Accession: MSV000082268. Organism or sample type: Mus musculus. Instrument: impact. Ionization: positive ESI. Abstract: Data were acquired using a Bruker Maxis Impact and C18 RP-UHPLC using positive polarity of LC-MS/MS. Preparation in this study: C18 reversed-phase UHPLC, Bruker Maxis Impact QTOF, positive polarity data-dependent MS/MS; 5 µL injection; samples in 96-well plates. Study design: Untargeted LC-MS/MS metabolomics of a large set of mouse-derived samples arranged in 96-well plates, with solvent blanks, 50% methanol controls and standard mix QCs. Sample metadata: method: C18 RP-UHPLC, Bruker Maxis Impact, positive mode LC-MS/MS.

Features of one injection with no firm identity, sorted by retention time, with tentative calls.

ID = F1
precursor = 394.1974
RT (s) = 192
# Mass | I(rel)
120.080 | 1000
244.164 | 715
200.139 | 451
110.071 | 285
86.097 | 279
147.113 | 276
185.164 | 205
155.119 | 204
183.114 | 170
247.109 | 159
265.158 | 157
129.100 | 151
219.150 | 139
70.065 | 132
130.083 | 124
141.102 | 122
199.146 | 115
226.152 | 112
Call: Tentative composition C19H28N3O6+.
Candidates for C19H27N3O6 [M+H]+, with the chance of each: Asp-Leu-Phe, CC(C)CC(NC(=O)C(N)CC(=O)O)C(=O)NC(Cc1ccccc1)C(=O)O (15%) | Asp-Ile-Phe, CCC(C)C(NC(=O)C(N)CC(=O)O)C(=O)NC(Cc1ccccc1)C(=O)O (7%) | Leu-Asp-Phe, CC(C)CC(N)C(=O)NC(CC(=O)O)C(=O)NC(Cc1ccccc1)C(=O)O (3%) | Leu-Phe-Asp, CC(C)CC(N)C(=O)NC(Cc1ccccc1)C(=O)NC(CC(=O)O)C(=O)O (3%) | Phe-Asp-Leu, CC(C)CC(NC(=O)C(CC(=O)O)NC(=O)C(N)Cc1ccccc1)C(=O)O (3%) | other (69%)
Annotated peaks: 265.158 C17H19N3+• | 244.164 C11H22N3O3+ | 200.139 C9H18N3O2+ | 185.164 C10H21N2O+ | 147.113 C6H15N2O2+ | 141.102 C7H13N2O+ | 110.071 C5H8N3+ | 70.065 C4H8N+

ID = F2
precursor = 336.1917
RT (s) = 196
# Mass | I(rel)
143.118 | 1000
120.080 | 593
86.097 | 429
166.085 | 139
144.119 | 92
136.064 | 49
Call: Tentatively Gly-Leu-Phe, CC(C)CC(NC(=O)CN)C(=O)NC(Cc1ccccc1)C(=O)O or a related isomer (C17H25N3O4, [M+H]+).
Candidates for C17H25N3O4 [M+H]+, with the chance of each: Gly-Ile-Phe, CCC(C)C(NC(=O)CN)C(=O)NC(Cc1ccccc1)C(=O)O (22%) | Gly-Leu-Phe, CC(C)CC(NC(=O)CN)C(=O)NC(Cc1ccccc1)C(=O)O (19%) | other (59%)
Annotated peaks: 166.085 C9H12NO2+ | 143.118 C7H15N2O+ | 86.097 C5H12N+

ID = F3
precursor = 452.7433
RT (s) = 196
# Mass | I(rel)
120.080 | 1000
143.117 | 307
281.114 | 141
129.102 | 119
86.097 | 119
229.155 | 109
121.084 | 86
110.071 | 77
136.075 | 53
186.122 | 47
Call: Low-mass fragments fit 136.075 C8H10NO+, 129.102 C6H13N2O+, 110.071 C5H8N3+.

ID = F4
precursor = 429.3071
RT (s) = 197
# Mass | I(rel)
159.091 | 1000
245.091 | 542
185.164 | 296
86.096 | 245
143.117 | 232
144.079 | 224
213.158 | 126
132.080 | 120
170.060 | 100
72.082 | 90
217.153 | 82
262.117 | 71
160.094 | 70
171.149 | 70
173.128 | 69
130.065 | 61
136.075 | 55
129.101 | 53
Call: Likely formula C21H40N4O5 ([M+H]+, ion C21H41N4O5+).
Annotated peaks: 217.153 C10H21N2O3+ | 185.164 C10H21N2O+ | 173.128 C8H17N2O2+ | 171.149 C9H19N2O+ | 170.060 C11H8NO+ | 159.091 C10H11N2+ | 143.117 C7H15N2O+ | 136.075 C8H10NO+ | 132.080 C9H10N+ | 130.065 C9H8N+ | 129.101 C6H13N2O+ | 86.096 C5H12N+

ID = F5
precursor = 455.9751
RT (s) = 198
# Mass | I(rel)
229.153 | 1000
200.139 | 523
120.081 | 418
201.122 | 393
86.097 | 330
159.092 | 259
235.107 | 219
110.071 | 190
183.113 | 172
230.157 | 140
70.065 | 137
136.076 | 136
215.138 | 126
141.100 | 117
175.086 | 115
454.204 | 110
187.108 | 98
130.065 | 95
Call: Low-mass fragments fit 159.092 C10H11N2+, 136.076 C8H10NO+, 130.065 C9H8N+, 110.071 C5H8N3+, 86.097 C5H12N+, 70.065 C4H8N+.

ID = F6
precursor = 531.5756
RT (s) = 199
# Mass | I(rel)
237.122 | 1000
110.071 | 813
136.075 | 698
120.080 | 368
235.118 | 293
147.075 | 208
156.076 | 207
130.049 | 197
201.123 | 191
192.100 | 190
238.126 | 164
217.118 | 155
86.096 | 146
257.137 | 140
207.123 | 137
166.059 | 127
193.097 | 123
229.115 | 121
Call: Low-mass fragments fit 130.049 C5H8NO3+, 110.071 C5H8N3+, 86.096 C5H12N+.

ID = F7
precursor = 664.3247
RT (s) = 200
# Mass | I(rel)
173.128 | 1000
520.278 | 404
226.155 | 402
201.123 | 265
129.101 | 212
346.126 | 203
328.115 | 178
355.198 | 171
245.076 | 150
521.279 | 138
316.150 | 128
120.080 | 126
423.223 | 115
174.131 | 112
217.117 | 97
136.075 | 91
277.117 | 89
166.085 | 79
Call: Low-mass fragments fit 136.075 C8H10NO+.

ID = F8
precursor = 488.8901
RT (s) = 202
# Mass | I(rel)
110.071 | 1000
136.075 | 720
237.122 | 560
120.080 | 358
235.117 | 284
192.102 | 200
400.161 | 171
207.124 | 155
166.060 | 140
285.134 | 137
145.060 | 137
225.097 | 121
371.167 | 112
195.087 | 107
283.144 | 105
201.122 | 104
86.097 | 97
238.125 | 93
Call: Low-mass fragments fit 145.060 C5H9N2O3+, 136.075 C8H10NO+, 110.071 C5H8N3+.

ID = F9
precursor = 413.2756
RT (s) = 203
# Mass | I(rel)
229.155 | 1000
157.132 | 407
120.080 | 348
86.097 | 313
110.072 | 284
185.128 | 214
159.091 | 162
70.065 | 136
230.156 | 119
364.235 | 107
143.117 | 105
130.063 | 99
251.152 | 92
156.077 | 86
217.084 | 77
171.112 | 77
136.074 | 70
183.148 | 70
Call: Likely formula C20H36N4O5 ([M+H]+, ion C20H37N4O5+).

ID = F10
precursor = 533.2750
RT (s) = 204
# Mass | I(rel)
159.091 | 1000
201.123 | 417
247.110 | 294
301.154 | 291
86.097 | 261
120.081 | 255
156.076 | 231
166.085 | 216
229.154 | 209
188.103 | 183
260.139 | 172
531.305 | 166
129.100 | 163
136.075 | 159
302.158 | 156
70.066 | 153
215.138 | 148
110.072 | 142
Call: Low-mass fragments fit 156.076 C6H10N3O2+, 136.075 C8H10NO+, 70.066 C4H8N+.

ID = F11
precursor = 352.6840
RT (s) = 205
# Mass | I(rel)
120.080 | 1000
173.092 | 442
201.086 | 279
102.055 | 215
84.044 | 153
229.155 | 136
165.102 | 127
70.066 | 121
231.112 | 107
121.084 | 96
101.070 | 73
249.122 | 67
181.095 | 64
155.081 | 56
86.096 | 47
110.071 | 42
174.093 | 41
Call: Low-mass fragments fit 102.055 C4H8NO2+, 101.070 C4H9N2O+, 84.044 C4H6NO+.

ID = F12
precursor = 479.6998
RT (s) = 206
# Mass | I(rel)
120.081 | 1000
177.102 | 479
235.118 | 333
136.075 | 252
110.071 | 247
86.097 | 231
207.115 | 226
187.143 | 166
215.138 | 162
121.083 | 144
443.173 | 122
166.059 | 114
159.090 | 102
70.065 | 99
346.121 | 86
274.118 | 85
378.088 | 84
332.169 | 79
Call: Low-mass fragments fit 70.065 C4H8N+.

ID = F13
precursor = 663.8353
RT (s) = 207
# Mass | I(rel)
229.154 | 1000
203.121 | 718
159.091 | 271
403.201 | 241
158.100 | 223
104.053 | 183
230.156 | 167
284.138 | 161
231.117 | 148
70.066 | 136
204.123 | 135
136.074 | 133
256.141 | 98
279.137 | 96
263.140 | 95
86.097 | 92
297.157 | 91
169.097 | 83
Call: Low-mass fragments fit 169.097 C8H13N2O2+, 159.091 C10H11N2+.

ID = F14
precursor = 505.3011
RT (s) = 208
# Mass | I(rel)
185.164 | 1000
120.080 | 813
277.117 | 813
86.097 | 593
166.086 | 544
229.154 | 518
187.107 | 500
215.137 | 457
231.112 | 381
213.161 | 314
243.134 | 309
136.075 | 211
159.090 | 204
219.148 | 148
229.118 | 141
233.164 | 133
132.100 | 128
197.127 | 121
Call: Likely formula C26H40N4O6 ([M+H]+, ion C26H41N4O6+). A better scan would help confirm this.
Annotated peaks: 277.117 C14H17N2O4+ | 243.134 C11H19N2O4+ | 233.164 C14H21N2O+ | 231.112 C13H15N2O2+ | 229.154 C11H21N2O3+ | 229.118 C10H17N2O4+ | 219.148 C13H19N2O+ | 197.127 C10H17N2O2+ | 187.107 C8H15N2O3+ | 185.164 C10H21N2O+ | 166.086 C9H12NO2+ | 136.075 C8H10NO+ | 86.097 C5H12N+

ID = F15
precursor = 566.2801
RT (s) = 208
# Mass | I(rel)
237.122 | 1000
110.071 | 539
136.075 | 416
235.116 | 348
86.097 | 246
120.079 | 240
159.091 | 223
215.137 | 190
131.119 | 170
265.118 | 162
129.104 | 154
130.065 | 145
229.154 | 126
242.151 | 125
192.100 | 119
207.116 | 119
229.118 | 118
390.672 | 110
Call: Low-mass fragments fit 159.091 C10H11N2+, 136.075 C8H10NO+, 130.065 C9H8N+, 110.071 C5H8N3+, 86.097 C5H12N+.
